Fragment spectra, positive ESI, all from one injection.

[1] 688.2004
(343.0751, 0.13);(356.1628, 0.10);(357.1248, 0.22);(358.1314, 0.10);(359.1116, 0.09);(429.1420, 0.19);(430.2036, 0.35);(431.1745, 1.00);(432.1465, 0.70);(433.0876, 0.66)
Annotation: Tentative formulas, best first: C29H39NO16P+ (96% of fragment height). RT = 21.8 min

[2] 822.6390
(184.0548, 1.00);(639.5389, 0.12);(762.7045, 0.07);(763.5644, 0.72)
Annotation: Best ion formula, uncertain: C48H89NO7P+. This scan alone may not settle the call. Much of the strong signal is not assigned to this ion. RT = 21.8 min

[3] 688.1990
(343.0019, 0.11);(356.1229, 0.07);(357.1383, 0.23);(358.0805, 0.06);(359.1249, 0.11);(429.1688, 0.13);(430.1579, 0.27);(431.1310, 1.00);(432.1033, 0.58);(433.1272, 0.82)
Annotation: Tentative formulas, best first: C29H39NO16P+ (95% of fragment height). RT = 21.9 min

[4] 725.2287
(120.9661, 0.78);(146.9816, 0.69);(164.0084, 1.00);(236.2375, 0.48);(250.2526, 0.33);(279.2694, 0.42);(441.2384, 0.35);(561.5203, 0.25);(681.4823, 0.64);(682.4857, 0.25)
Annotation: No annotation. RT = 22.0 min

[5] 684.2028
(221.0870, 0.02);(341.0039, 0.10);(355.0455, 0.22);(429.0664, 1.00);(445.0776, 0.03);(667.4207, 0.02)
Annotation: Likely siloxane background ion. This scan alone may not settle the call. (p = 0.93). RT = 22.0 min

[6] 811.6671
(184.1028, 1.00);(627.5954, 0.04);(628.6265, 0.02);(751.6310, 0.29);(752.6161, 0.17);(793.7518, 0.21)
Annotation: Composition C47H92N2O6P+; not identified further. This scan alone may not settle the call. RT = 22.2 min

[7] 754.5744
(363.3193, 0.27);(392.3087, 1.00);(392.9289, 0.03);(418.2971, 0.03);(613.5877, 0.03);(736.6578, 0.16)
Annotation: Likely formula C43H80NO7P ([M+H]+, ion C43H81NO7P+). Class: Glycerophospholipids. This scan alone may not settle the call. (p = 0.84). RT = 22.5 min

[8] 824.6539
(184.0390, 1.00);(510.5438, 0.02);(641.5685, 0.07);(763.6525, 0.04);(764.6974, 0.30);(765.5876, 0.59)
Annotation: Likely formula C48H90NO7P ([M+H]+, ion C48H91NO7P+). This scan alone may not settle the call. (p = 0.81). RT = 22.8 min.
Annotated peaks: 184.0390 = C11H6NO2+

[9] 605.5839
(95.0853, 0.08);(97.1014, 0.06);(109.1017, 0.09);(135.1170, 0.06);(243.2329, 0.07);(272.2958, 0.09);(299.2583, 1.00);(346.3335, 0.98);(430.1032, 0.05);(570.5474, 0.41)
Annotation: Losses from the precursor: H2O + NH3 to 570.5474. By mass alone: 135.1170 C10H15+, 109.1017 C8H13+, 97.1014 C7H13+, 95.0853 C7H11+. RT = 22.8 min

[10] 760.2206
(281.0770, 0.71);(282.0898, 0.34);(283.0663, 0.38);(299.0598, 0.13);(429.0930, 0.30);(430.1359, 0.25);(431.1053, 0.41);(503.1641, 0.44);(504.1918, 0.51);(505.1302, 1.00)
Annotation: Likely siloxane background ion. This scan alone may not settle the call. (p = 0.93). RT = 22.8 min

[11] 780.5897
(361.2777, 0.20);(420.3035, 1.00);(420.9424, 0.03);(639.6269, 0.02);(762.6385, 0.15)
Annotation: Best ion formula, uncertain: C45H83NO7P+. This scan alone may not settle the call. (p = 0.68). RT = 23.2 min.
Annotated peaks: 361.2777 = C26H35N+•

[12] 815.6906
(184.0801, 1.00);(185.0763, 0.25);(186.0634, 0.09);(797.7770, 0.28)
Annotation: Best ion formula, uncertain: C47H94N2O6P+. The selected precursor is its M+2 isotope peak. RT = 23.5 min

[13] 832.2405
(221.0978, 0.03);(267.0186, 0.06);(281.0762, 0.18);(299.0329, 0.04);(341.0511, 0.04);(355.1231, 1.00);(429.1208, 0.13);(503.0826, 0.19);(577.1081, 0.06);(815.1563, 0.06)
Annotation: Likely siloxane background ion. This scan alone may not settle the call. (p = 0.93). RT = 23.6 min

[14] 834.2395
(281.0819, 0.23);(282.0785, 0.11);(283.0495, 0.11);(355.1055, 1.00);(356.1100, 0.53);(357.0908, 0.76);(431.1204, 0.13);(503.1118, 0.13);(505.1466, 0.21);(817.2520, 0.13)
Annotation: Likely siloxane background ion. This scan alone may not settle the call. (p = 0.93). RT = 23.6 min

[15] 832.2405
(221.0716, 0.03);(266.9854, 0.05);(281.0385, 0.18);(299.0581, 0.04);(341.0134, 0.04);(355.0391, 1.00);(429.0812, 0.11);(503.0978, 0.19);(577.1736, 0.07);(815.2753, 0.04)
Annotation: Likely siloxane background ion. This scan alone may not settle the call. (p = 0.93). RT = 23.7 min

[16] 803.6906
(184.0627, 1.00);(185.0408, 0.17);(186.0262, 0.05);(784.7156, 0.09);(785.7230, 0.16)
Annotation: Best ion formula, uncertain: C46H94N2O6P+. The selected precursor is its M+2 isotope peak. RT = 23.9 min

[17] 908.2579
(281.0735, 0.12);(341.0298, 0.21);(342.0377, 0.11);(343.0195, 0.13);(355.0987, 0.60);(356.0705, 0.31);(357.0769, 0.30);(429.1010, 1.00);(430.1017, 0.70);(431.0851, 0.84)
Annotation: Likely siloxane background ion. This scan alone may not settle the call. (p = 0.93). RT = 24.2 min

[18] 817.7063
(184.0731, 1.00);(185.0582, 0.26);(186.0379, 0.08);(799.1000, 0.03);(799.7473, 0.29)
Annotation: Best ion formula, uncertain: C47H96N2O6P+. The selected precursor is its M+2 isotope peak. (p = 0.57). RT = 24.3 min

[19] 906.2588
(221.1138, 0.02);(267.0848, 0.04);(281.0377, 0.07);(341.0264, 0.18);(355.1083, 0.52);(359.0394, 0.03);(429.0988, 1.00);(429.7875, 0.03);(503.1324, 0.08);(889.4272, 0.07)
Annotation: Likely siloxane background ion. This scan alone may not settle the call. (p = 0.93). RT = 24.3 min

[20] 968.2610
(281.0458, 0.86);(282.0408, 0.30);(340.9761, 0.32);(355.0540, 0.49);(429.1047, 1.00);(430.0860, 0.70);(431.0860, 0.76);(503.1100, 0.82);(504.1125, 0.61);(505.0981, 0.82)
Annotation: Likely siloxane background ion. This scan alone may not settle the call. (p = 0.93). RT = 24.5 min

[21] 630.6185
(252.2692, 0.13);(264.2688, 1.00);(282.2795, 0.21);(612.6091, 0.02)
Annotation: Tentatively the lipid Cer 42:2;O2 (C42H81NO3, [M+H-H2O]+). (p = 0.67). RT = 24.5 min.
Annotated peaks: 282.2795 = C18H36NO+ | 264.2688 = C18H34N+ | 252.2692 = C17H34N+

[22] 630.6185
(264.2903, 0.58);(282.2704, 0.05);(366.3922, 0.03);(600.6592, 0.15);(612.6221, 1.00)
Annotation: Best ion formula, uncertain: C42H80NO2+. This scan alone may not settle the call. Much of the strong signal is not assigned to this ion. RT = 24.5 min

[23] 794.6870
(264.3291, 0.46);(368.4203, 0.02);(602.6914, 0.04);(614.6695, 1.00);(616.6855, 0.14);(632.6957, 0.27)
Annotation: Composition C48H92NO7+; not identified further. This scan alone may not settle the call. RT = 24.5 min

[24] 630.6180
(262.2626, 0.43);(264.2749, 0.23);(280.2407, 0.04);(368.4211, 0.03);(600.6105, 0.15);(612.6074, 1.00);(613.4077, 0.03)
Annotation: Likely formula C42H81NO3 ([M+H-H2O]+, ion C42H80NO2+). This scan alone may not settle the call. (p = 0.75). RT = 24.6 min.
Annotated peaks: 612.6074 = C42H78NO+ | 600.6105 = C41H78NO+

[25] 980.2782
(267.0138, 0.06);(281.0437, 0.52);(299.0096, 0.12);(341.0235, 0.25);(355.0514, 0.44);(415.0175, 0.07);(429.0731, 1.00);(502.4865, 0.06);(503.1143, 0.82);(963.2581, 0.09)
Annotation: Likely formula C45H51NO22 ([M+Na]+, ion C45H51NNaO22+). This scan alone may not settle the call. (p = 0.89). RT = 24.7 min.
Annotated peaks: 281.0437 = C16H9O5+ | 267.0138 = C11H7O8+

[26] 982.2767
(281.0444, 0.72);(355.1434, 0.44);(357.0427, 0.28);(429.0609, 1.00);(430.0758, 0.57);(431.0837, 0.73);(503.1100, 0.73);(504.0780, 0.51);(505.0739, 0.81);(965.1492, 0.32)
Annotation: Best ion formula, uncertain: C43H52NO25+. This scan alone may not settle the call. (p = 0.72). RT = 24.7 min.
Annotated peaks: 504.0780 = C22H18NO13+ | 503.1100 = C13H27O20+ | 430.0758 = C20H16NO10+ | 429.0609 = C24H13O8+ | 281.0444 = C16H9O5+

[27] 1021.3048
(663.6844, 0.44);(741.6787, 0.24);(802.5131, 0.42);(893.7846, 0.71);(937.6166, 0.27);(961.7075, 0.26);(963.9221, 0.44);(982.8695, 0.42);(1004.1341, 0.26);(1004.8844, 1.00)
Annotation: Best ion formula, uncertain: C47H54N2NaO22+. Another ion of the same compound would help confirm this. Much of the strong signal is not assigned to this ion. RT = 24.7 min

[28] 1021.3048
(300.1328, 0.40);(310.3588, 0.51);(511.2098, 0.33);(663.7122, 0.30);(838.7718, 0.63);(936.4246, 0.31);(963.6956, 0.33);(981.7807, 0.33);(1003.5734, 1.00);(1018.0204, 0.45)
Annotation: Best ion formula, uncertain: C47H54N2NaO22+. Another ion of the same compound would help confirm this. RT = 24.7 min

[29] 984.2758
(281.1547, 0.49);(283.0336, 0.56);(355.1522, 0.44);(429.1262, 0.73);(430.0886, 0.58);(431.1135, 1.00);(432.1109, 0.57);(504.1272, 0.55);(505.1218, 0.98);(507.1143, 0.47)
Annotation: Likely siloxane background ion. This scan alone may not settle the call. (p = 0.93). RT = 24.9 min

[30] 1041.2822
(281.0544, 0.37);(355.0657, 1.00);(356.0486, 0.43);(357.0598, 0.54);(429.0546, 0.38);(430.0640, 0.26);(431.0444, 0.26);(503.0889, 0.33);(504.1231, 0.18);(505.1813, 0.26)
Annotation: Likely siloxane background ion. This scan alone may not settle the call. (p = 0.93). RT = 24.9 min

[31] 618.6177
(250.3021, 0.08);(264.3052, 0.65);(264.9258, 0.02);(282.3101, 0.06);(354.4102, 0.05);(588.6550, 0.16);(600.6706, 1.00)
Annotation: Composition C41H80NO2+; not identified further. This scan alone may not settle the call. Much of the strong signal is not assigned to this ion. RT = 25.0 min

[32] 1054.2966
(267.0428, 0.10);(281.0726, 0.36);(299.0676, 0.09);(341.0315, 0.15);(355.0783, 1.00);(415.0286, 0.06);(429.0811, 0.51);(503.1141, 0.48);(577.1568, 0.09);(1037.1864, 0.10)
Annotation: Likely siloxane background ion. This scan alone may not settle the call. (p = 0.93). RT = 25.1 min

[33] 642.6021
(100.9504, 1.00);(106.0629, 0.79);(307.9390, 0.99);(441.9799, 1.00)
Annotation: Best ion formula, uncertain: C39H80NO5+. RT = 25.2 min

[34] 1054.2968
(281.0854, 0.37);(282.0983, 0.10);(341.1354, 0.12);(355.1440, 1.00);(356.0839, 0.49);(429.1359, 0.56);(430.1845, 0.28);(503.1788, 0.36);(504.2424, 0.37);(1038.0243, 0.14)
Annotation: Likely siloxane background ion. This scan alone may not settle the call. (p = 0.93). RT = 25.2 min

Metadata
Source: Homo sapiens
Instrument: LTQ Velos ETD
Study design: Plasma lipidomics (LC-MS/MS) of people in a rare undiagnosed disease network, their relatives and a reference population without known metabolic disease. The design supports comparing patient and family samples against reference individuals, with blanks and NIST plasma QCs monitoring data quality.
Method: LC-MS/MS lipidomics positive mode
Clinical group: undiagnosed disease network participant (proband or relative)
Material: blood plasma
Project: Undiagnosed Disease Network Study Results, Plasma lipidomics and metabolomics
